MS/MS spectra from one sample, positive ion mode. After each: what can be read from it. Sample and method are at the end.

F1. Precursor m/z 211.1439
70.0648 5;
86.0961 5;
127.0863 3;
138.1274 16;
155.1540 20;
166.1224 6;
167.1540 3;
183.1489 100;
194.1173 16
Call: Ion C11H19N2O2+, likely [M+H]+ of C11H18N2O2; structure open. Class: Carboxylic acids and derivatives. Estimated probability 0.86. RT 1029 s.
Fragment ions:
  194.1173: C11H16NO2+ (loss of NH3)
  183.1489: C10H19N2O+ (loss of CO)
  166.1224: C10H16NO+ (loss of CH3NO)
  155.1540: C9H19N2+ (loss of C2O2)
  138.1274: C9H16N+ (loss of C2H3NO2)
  86.0961: C5H12N+
  70.0648: C4H8N+

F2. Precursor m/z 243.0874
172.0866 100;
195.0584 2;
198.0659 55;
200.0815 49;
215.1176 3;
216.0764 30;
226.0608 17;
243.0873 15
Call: [M+H]+ of C12H10N4O2, probably lumichrome, Cc1cc2nc3[nH]c(=O)[nH]c(=O)c3nc2cc1C. Estimated probability 0.89. RT 1031 s.
Structure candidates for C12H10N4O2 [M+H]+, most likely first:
  lumichrome, Cc1cc2nc3[nH]c(=O)[nH]c(=O)c3nc2cc1C, p=89%
  not listed, p=11%
Fragment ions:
  243.0873: C12H11N4O2+ (precursor)
  226.0608: C12H8N3O2+ (loss of NH3)
  216.0764: C11H10N3O2+ (loss of HCN)
  200.0815: C11H10N3O+ (loss of HNCO)
  198.0659: C11H8N3O+ (loss of CH3NO)
  172.0866: C10H10N3+ (loss of C2HNO2)

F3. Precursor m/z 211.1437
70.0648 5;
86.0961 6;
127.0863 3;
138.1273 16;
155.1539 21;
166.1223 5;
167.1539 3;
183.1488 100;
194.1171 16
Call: Ion C11H19N2O2+, likely [M+H]+ of C11H18N2O2; structure open. Class: Carboxylic acids and derivatives. Estimated probability 0.86. RT 1034 s.
Fragment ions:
  194.1171: C11H16NO2+ (loss of NH3)
  183.1488: C10H19N2O+ (loss of CO)
  166.1223: C10H16NO+ (loss of CH3NO)
  155.1539: C9H19N2+ (loss of C2O2)
  138.1273: C9H16N+ (loss of C2H3NO2)
  86.0961: C5H12N+
  70.0648: C4H8N+

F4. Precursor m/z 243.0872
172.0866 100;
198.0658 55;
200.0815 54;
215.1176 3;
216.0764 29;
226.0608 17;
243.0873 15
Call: [M+H]+ of C12H10N4O2, probably lumichrome, Cc1cc2nc3[nH]c(=O)[nH]c(=O)c3nc2cc1C. Class: Pteridines and derivatives. Estimated probability 0.89. RT 1035 s.
Structure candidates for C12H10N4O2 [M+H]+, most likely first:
  lumichrome, Cc1cc2nc3[nH]c(=O)[nH]c(=O)c3nc2cc1C, p=89%
  not listed, p=11%
Fragment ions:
  243.0873: C12H11N4O2+ (precursor)
  226.0608: C12H8N3O2+ (loss of NH3)
  216.0764: C11H10N3O2+ (loss of HCN)
  200.0815: C11H10N3O+ (loss of HNCO)
  198.0658: C11H8N3O+ (loss of CH3NO)
  172.0866: C10H10N3+ (loss of C2HNO2)

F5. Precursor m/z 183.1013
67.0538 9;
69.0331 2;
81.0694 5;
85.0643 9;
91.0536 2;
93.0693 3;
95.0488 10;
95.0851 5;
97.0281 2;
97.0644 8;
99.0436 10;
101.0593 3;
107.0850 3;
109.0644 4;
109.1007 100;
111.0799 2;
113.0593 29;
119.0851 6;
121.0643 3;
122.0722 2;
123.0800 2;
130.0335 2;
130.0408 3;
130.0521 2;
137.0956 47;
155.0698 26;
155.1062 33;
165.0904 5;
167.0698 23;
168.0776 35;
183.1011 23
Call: [M+H]+ of C10H14O3, probably Germicidin A/B, CCc1c(O)cc(C(C)C)oc1=O. Estimated probability 0.75. RT 1038 s.
Structure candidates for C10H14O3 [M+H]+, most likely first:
  Germicidin A/B, CCc1c(O)cc(C(C)C)oc1=O, p=75%
  not listed, p=25%
Fragment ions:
  183.1011: C10H15O3+ (precursor)
  168.0776: C9H12O3+•
  167.0698: C9H11O3+ (loss of CH4)
  165.0904: C10H13O2+ (loss of H2O)
  155.1062: C9H15O2+ (loss of CO)
  155.0698: C8H11O3+ (loss of C2H4)
  137.0956: C9H13O+ (loss of CH2O2)
  119.0851: C9H11+ (loss of CH2O2 + H2O)
  113.0593: C6H9O2+ (loss of C4H6O)
  109.1007: C8H13+ (loss of C2H2O3)
  99.0436: C5H7O2+ (loss of C5H8O)
  97.0644: C6H9O+ (loss of C4H6O2)
  95.0851: C7H11+ (loss of C3H4O3)
  95.0488: C6H7O+ (loss of C4H8O2)
  85.0643: C5H9O+ (loss of C5H6O2)
  81.0694: C6H9+
  67.0538: C5H7+

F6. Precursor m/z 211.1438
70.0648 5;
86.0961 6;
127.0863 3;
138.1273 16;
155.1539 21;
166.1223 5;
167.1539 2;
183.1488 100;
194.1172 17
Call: Ion C11H19N2O2+, likely [M+H]+ of C11H18N2O2; structure open. Class: Carboxylic acids and derivatives. Estimated probability 0.86. RT 1038 s.
Fragment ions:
  194.1172: C11H16NO2+ (loss of NH3)
  183.1488: C10H19N2O+ (loss of CO)
  166.1223: C10H16NO+ (loss of CH3NO)
  155.1539: C9H19N2+ (loss of C2O2)
  138.1273: C9H16N+ (loss of C2H3NO2)
  86.0961: C5H12N+
  70.0648: C4H8N+

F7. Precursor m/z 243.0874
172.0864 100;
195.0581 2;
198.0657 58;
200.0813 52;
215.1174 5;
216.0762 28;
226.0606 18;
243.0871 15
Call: [M+H]+ of C12H10N4O2, probably lumichrome, Cc1cc2nc3[nH]c(=O)[nH]c(=O)c3nc2cc1C. Class: Pteridines and derivatives. Estimated probability 0.89. RT 1039 s.
Structure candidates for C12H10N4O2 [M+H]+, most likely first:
  lumichrome, Cc1cc2nc3[nH]c(=O)[nH]c(=O)c3nc2cc1C, p=89%
  not listed, p=11%
Fragment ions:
  243.0871: C12H11N4O2+ (precursor)
  226.0606: C12H8N3O2+ (loss of NH3)
  216.0762: C11H10N3O2+ (loss of HCN)
  200.0813: C11H10N3O+ (loss of HNCO)
  198.0657: C11H8N3O+ (loss of CH3NO)
  172.0864: C10H10N3+ (loss of C2HNO2)

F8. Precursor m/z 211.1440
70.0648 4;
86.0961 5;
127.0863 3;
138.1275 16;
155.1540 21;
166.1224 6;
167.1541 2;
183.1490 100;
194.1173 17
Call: Ion C11H19N2O2+, likely [M+H]+ of C11H18N2O2; structure open. Class: Carboxylic acids and derivatives. Estimated probability 0.86. RT 1043 s.
Fragment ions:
  194.1173: C11H16NO2+ (loss of NH3)
  183.1490: C10H19N2O+ (loss of CO)
  166.1224: C10H16NO+ (loss of CH3NO)
  155.1540: C9H19N2+ (loss of C2O2)
  138.1275: C9H16N+ (loss of C2H3NO2)
  86.0961: C5H12N+
  70.0648: C4H8N+

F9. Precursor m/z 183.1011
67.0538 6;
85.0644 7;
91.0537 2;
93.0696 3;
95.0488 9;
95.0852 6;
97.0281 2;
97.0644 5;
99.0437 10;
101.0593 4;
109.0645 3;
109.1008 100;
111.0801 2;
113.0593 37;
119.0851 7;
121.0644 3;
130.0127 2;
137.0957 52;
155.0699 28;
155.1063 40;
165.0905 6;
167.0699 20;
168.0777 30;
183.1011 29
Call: Tentatively Germicidin A/B, CCc1c(O)cc(C(C)C)oc1=O or a related isomer (C10H14O3, [M+H]+). Estimated probability 0.54. RT 1049 s.
Structure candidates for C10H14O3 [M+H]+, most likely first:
  Germicidin A/B, CCc1c(O)cc(C(C)C)oc1=O, p=45%
  not listed, p=55%
Fragment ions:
  183.1011: C10H15O3+ (precursor)
  168.0777: C9H12O3+•
  167.0699: C9H11O3+ (loss of CH4)
  165.0905: C10H13O2+ (loss of H2O)
  155.1063: C9H15O2+ (loss of CO)
  155.0699: C8H11O3+ (loss of C2H4)
  137.0957: C9H13O+ (loss of CH2O2)
  119.0851: C9H11+ (loss of CH2O2 + H2O)
  113.0593: C6H9O2+ (loss of C4H6O)
  109.1008: C8H13+ (loss of C2H2O3)
  101.0593: C5H9O2+ (loss of C5H6O)
  99.0437: C5H7O2+ (loss of C5H8O)
  97.0644: C6H9O+ (loss of C4H6O2)
  95.0852: C7H11+ (loss of C3H4O3)
  95.0488: C6H7O+ (loss of C4H8O2)
  85.0644: C5H9O+ (loss of C5H6O2)
  67.0538: C5H7+

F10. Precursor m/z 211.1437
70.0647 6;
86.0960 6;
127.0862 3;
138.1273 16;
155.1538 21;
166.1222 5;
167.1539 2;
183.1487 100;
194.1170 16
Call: Ion C11H19N2O2+, likely [M+H]+ of C11H18N2O2; structure open. Estimated probability 0.86. RT 1051 s.
Fragment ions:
  194.1170: C11H16NO2+ (loss of NH3)
  183.1487: C10H19N2O+ (loss of CO)
  166.1222: C10H16NO+ (loss of CH3NO)
  155.1538: C9H19N2+ (loss of C2O2)
  138.1273: C9H16N+ (loss of C2H3NO2)
  86.0960: C5H12N+
  70.0647: C4H8N+

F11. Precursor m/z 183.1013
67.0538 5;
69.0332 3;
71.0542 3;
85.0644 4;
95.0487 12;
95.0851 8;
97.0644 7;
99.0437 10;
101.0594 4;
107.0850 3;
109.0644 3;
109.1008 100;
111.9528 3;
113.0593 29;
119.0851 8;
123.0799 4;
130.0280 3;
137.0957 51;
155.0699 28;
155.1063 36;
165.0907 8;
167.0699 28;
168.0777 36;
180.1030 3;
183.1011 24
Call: Tentatively Germicidin A/B, CCc1c(O)cc(C(C)C)oc1=O or a related isomer (C10H14O3, [M+H]+). Class: Pyrans. Estimated probability 0.68. RT 1053 s.
Structure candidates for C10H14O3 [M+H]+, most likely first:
  Germicidin A/B, CCc1c(O)cc(C(C)C)oc1=O, p=50%
  not listed, p=50%
Fragment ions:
  183.1011: C10H15O3+ (precursor)
  168.0777: C9H12O3+•
  167.0699: C9H11O3+ (loss of CH4)
  165.0907: C10H13O2+ (loss of H2O)
  155.1063: C9H15O2+ (loss of CO)
  155.0699: C8H11O3+ (loss of C2H4)
  137.0957: C9H13O+ (loss of CH2O2)
  119.0851: C9H11+ (loss of CH2O2 + H2O)
  113.0593: C6H9O2+ (loss of C4H6O)
  109.1008: C8H13+ (loss of C2H2O3)
  99.0437: C5H7O2+ (loss of C5H8O)
  97.0644: C6H9O+ (loss of C4H6O2)
  95.0851: C7H11+ (loss of C3H4O3)
  95.0487: C6H7O+ (loss of C4H8O2)
  85.0644: C5H9O+ (loss of C5H6O2)
  67.0538: C5H7+

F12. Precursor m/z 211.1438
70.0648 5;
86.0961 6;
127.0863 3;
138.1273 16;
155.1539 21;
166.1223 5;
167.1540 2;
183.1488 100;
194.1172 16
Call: Ion C11H19N2O2+, likely [M+H]+ of C11H18N2O2; structure open. Class: Carboxylic acids and derivatives. Estimated probability 0.86. RT 1054 s.
Fragment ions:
  194.1172: C11H16NO2+ (loss of NH3)
  183.1488: C10H19N2O+ (loss of CO)
  166.1223: C10H16NO+ (loss of CH3NO)
  155.1539: C9H19N2+ (loss of C2O2)
  138.1273: C9H16N+ (loss of C2H3NO2)
  86.0961: C5H12N+
  70.0648: C4H8N+

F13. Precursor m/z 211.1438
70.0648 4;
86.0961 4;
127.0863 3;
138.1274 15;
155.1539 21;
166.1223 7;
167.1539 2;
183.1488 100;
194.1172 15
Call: Ion C11H19N2O2+, likely [M+H]+ of C11H18N2O2; structure open. Class: Carboxylic acids and derivatives. Estimated probability 0.86. RT 1058 s.
Fragment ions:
  194.1172: C11H16NO2+ (loss of NH3)
  183.1488: C10H19N2O+ (loss of CO)
  166.1223: C10H16NO+ (loss of CH3NO)
  155.1539: C9H19N2+ (loss of C2O2)
  138.1274: C9H16N+ (loss of C2H3NO2)
  86.0961: C5H12N+
  70.0648: C4H8N+

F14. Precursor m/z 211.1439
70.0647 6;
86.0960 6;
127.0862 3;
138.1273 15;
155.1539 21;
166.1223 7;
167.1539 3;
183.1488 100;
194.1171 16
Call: Ion C11H19N2O2+, likely [M+H]+ of C11H18N2O2; structure open. Class: Carboxylic acids and derivatives. Estimated probability 0.86. RT 1061 s.
Fragment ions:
  194.1171: C11H16NO2+ (loss of NH3)
  183.1488: C10H19N2O+ (loss of CO)
  166.1223: C10H16NO+ (loss of CH3NO)
  155.1539: C9H19N2+ (loss of C2O2)
  138.1273: C9H16N+ (loss of C2H3NO2)
  86.0960: C5H12N+
  70.0647: C4H8N+

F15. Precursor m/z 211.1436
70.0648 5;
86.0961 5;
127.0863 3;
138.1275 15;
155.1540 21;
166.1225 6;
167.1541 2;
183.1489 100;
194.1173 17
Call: Ion C11H19N2O2+, likely [M+H]+ of C11H18N2O2; structure open. Class: Carboxylic acids and derivatives. Estimated probability 0.86. RT 1065 s.
Fragment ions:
  194.1173: C11H16NO2+ (loss of NH3)
  183.1489: C10H19N2O+ (loss of CO)
  166.1225: C10H16NO+ (loss of CH3NO)
  155.1540: C9H19N2+ (loss of C2O2)
  138.1275: C9H16N+ (loss of C2H3NO2)
  86.0961: C5H12N+
  70.0648: C4H8N+

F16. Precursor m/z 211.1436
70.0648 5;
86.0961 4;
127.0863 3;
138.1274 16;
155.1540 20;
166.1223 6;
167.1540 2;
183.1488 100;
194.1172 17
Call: Ion C11H19N2O2+, likely [M+H]+ of C11H18N2O2; structure open. Estimated probability 0.86. RT 1069 s.
Fragment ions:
  194.1172: C11H16NO2+ (loss of NH3)
  183.1488: C10H19N2O+ (loss of CO)
  166.1223: C10H16NO+ (loss of CH3NO)
  155.1540: C9H19N2+ (loss of C2O2)
  138.1274: C9H16N+ (loss of C2H3NO2)
  86.0961: C5H12N+
  70.0648: C4H8N+

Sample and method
Organism or sample type: Streptomyces tendae
MS platform: LTQ Orbitrap XL
Medium: AM3 medium with 3% sea salt
Genome: PRJNA600621
Method: LTQ Orbitrap XL
Extract: ethyl acetate
Material: culture supernatant extract
Strain: VITAKN
Title: Streptomyces tendae VITAKN with quorum sensing inhibitory activity
